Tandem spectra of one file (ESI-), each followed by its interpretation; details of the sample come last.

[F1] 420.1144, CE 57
<peak mz="78.9180" i="100.00"/>(Br-) <peak mz="100.8882" i="11.29"/> <peak mz="104.9358" i="15.06"/> <peak mz="104.9941" i="11.09"/> <peak mz="109.0402" i="12.68"/>(C5H5N2O-) <peak mz="340.1870" i="18.24"/>(C17H22N7O-) <peak mz="343.0033" i="13.44"/> <peak mz="368.9571" i="12.87"/>
ID: Tentative composition C17H23BrN7O-. Eluted at 83 s.

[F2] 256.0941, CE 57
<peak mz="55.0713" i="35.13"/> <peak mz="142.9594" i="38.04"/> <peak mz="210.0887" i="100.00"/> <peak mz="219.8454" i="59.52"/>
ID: Tentative composition C8H19NO6P-. Some main peaks are unassigned, so the spectrum may be mixed. Eluted at 83 s.

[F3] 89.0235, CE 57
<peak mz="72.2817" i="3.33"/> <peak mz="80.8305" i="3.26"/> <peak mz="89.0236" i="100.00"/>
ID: Composition C3H5O3-; not identified further. This scan alone may not settle the call. Eluted at 84 s.

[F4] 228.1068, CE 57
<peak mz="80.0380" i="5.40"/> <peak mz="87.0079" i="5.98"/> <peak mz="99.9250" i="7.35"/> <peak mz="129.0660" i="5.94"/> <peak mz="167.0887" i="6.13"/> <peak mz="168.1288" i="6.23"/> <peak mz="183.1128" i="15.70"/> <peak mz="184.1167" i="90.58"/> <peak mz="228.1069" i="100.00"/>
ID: Composition C10H15N2O4-; not identified further. The selected precursor is its M+1 isotope peak. Eluted at 84 s.

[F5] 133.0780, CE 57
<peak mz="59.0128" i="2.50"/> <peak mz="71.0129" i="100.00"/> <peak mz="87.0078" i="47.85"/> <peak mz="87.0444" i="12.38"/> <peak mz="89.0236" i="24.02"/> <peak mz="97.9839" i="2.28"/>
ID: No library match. Formula: undetermined. The spectrum may be mixed. Eluted at 84 s.

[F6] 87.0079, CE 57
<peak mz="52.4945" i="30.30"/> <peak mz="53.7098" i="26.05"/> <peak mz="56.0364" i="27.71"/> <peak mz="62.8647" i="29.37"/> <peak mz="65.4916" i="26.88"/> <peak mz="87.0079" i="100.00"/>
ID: Tentative composition C3H3O3-. May be an in-source fragment. Some main peaks are unassigned, so the spectrum may be mixed. Eluted at 84 s.

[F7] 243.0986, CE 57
<peak mz="128.0712" i="99.41"/>(C6H10NO2-) <peak mz="156.1027" i="41.24"/>(C8H14NO2-) <peak mz="169.1328" i="14.94"/> <peak mz="199.1088" i="100.00"/>(C9H15N2O3-) <peak mz="243.0988" i="34.72"/>(precursor)
ID: Tentative composition C10H15N2O5-. Eluted at 85 s.

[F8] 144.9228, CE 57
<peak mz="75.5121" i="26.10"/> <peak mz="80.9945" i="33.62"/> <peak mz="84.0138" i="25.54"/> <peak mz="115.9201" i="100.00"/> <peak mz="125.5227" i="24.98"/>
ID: Likely inorganic or metal-containing ion. This scan alone may not settle the call. Eluted at 85 s.

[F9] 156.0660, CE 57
<peak mz="59.0241" i="1.24"/> <peak mz="77.0869" i="1.10"/> <peak mz="85.9357" i="1.05"/> <peak mz="96.0081" i="4.82"/>(C4H2NO2-) <peak mz="145.1217" i="1.27"/> <peak mz="156.0660" i="100.00"/>(precursor)
ID: C7H10NO3-; most likely C7H11NO3 as [M-H]-. No structure assigned. Eluted at 85 s.

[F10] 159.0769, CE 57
<peak mz="115.0200" i="5.01"/> <peak mz="116.0709" i="100.00"/>(C5H10NO2-)
ID: [M-H]- of C6H12N2O3; best candidate, uncertain: N-carbamoyl-valine, CC(C)C(NC(N)=O)C(=O)O. Eluted at 85 s.
Possible structures for C6H12N2O3 [M-H]- (probability): N-carbamoyl-valine, CC(C)C(NC(N)=O)C(=O)O, p=61%; other, p=39%

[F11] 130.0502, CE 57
<peak mz="52.6519" i="3.01"/> <peak mz="88.0395" i="100.00"/>(C3H6NO2-) <peak mz="130.0502" i="8.85"/>(precursor)
ID: Composition C5H8NO3-; not identified further. This scan alone may not settle the call. Eluted at 86 s.
Possible structures for C5H9NO3 [M-H]- (probability): N-acetylalanine, CC(=O)NC(C)C(=O)O, p=27%; N-Acetyl-beta-alanine, CC(=O)NCCC(=O)O, p=5%; other, p=68%

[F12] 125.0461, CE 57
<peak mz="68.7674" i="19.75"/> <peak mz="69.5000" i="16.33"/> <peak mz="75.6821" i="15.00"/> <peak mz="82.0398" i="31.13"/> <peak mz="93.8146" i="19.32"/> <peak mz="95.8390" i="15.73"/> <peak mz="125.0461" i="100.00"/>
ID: Composition C4H5N4O-; not identified further. This scan alone may not settle the call. Eluted at 86 s.

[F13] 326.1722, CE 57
<peak mz="68.6736" i="7.57"/> <peak mz="116.0712" i="40.72"/>(C5H10NO2-) <peak mz="132.4471" i="7.84"/> <peak mz="150.5181" i="6.60"/> <peak mz="174.4324" i="9.00"/> <peak mz="205.4516" i="8.47"/> <peak mz="209.0932" i="14.37"/>(C10H13N2O3-) <peak mz="226.5585" i="7.93"/> <peak mz="326.1728" i="100.00"/>(precursor)
ID: Composition C15H24N3O5-; not identified further. This scan alone may not settle the call. Eluted at 87 s.

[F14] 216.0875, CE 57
<peak mz="56.0348" i="7.07"/> <peak mz="71.0128" i="13.73"/>(C3H3O2-) <peak mz="79.0033" i="7.68"/>(CH3O4-) <peak mz="88.0395" i="17.53"/>(C3H6NO2-) <peak mz="94.0296" i="9.63"/>(C5H4NO-) <peak mz="99.9250" i="70.75"/> <peak mz="102.0557" i="7.61"/>(C4H8NO2-) <peak mz="112.0396" i="15.47"/>(C5H6NO2-) <peak mz="114.9077" i="8.42"/> <peak mz="115.9199" i="15.93"/> <peak mz="130.0500" i="59.57"/>(C5H8NO3-) <peak mz="154.0869" i="8.85"/>(C8H12NO2-) <peak mz="170.0454" i="17.00"/>(C7H8NO4-) <peak mz="172.0974" i="13.49"/>(C8H14NO3-) <peak mz="198.0399" i="8.50"/> <peak mz="206.8555" i="7.65"/> <peak mz="216.0875" i="100.00"/>(precursor)
ID: Tentative composition C9H14NO5-. Eluted at 87 s.

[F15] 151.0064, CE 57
<peak mz="60.0363" i="2.20"/> <peak mz="63.0601" i="2.81"/> <peak mz="79.9566" i="3.61"/> <peak mz="80.9643" i="100.00"/>(HO3S-) <peak mz="84.0096" i="2.35"/> <peak mz="90.0775" i="3.06"/> <peak mz="111.9623" i="2.44"/> <peak mz="151.0061" i="7.49"/>(precursor)
ID: C4H7O4S-; most likely C4H8O4S as [M-H]-. No structure assigned. Eluted at 89 s.
Possible structures for C4H8O4S [M-H]- (probability): 3-oxobutane-1-sulfonic acid, CC(=O)CCS(=O)(=O)O, p=7%; C=C(CO)CS(=O)(=O)O (in silico), p=3%; other, p=90%

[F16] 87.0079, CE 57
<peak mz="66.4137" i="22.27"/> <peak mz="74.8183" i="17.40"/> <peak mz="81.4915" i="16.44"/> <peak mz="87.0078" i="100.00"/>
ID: Composition C3H3O3-; not identified further. May be an in-source fragment. Eluted at 89 s.

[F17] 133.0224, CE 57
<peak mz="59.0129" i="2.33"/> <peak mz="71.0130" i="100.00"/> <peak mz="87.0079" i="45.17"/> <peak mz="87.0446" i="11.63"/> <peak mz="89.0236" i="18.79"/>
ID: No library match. Formula: undetermined. The spectrum may be mixed. Eluted at 89 s.

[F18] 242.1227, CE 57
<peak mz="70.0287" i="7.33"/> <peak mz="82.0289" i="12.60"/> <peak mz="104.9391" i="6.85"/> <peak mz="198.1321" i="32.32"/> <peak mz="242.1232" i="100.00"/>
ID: Composition C11H17N2O4-; not identified further. The selected precursor is its M+1 isotope peak. Eluted at 89 s.

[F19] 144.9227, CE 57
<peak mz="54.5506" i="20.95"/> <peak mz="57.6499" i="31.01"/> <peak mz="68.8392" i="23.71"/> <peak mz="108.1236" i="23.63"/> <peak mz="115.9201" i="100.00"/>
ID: Likely inorganic or metal-containing ion. This scan alone may not settle the call. Eluted at 90 s.

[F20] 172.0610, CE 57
<peak mz="88.0395" i="78.12"/>(C3H6NO2-) <peak mz="99.9246" i="100.00"/> <peak mz="128.0721" i="31.54"/>(C6H10NO2-) <peak mz="172.0621" i="45.29"/>(precursor)
ID: C7H10NO4-; most likely C7H11NO4 as [M-H]-. No structure assigned. Eluted at 90 s.
Possible structures for C7H11NO4 [M-H]- (probability): 2-(2-oxobutanoylamino)propanoic acid, CCC(=O)C(=O)NC(C)C(=O)O, p=26%; other, p=74%

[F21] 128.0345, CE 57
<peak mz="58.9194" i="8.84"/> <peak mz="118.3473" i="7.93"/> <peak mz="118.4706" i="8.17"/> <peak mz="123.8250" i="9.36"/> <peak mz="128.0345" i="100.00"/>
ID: Tentative composition C5H6NO3-. This scan alone may not settle the call. Eluted at 90 s.

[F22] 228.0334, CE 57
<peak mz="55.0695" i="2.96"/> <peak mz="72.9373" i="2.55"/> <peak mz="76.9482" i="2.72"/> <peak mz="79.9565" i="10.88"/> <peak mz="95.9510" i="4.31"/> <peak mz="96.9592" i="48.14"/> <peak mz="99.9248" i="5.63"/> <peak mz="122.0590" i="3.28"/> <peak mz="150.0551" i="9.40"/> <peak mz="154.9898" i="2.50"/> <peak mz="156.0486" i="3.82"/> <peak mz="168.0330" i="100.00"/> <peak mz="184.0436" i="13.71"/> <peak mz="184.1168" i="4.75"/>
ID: Composition C9H10NO4S-; not identified further. This scan alone may not settle the call. The spectrum may be mixed. Eluted at 91 s.

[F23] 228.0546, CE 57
<peak mz="79.9566" i="15.62"/> <peak mz="93.1003" i="2.95"/> <peak mz="95.9517" i="3.59"/> <peak mz="96.9593" i="45.04"/>(HO4S-) <peak mz="99.9251" i="7.04"/> <peak mz="150.0555" i="11.22"/> <peak mz="156.0490" i="6.24"/>(C3H10NO6-) <peak mz="168.0331" i="100.00"/>(C4H10NO4S-) <peak mz="184.0434" i="18.25"/> <peak mz="184.0597" i="3.80"/> <peak mz="184.1175" i="7.47"/>
ID: C6H14NO6S-; most likely C4H11NO4S as [M+CH3COO]-. No structure assigned. Eluted at 92 s.
Possible structures for C4H11NO4S [M+CH3COO]- (probability): [2-(dimethylamino)ethoxy]sulfonic acid, CN(C)CCOS(=O)(=O)O, p=10%; (2-amino-2-methylpropyl) hydrogen sulfate, CC(C)(N)COS(=O)(=O)O, p=4%; 2-(ethylamino)ethyl hydrogen sulfate, CCNCCOS(=O)(=O)O, p=3%; other, p=83%

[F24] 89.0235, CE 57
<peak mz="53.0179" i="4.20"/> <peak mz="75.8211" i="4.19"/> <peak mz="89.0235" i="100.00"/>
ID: Composition C3H5O3-; not identified further. This scan alone may not settle the call. Eluted at 92 s.

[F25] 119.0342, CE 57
<peak mz="51.3317" i="8.37"/> <peak mz="59.0129" i="100.00"/>(C2H3O2-) <peak mz="73.0283" i="12.88"/>(C3H5O2-) <peak mz="95.5072" i="9.55"/> <peak mz="119.0339" i="16.44"/>(precursor)
ID: Composition C4H7O4-; not identified further. This scan alone may not settle the call. Eluted at 93 s.

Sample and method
MS platform: Thermo Q Exactive HF hybrid Orbitrap
This injection: medium: Brain Heart Infusion; material: bacterial growth medium; treatment: vehicle (DMSO); run type: medium control; dose: 20 µM; chromatography: HILIC; ACQUITY UPLC BEH Amide (150 x 2.1mm,1.7um)
Dataset: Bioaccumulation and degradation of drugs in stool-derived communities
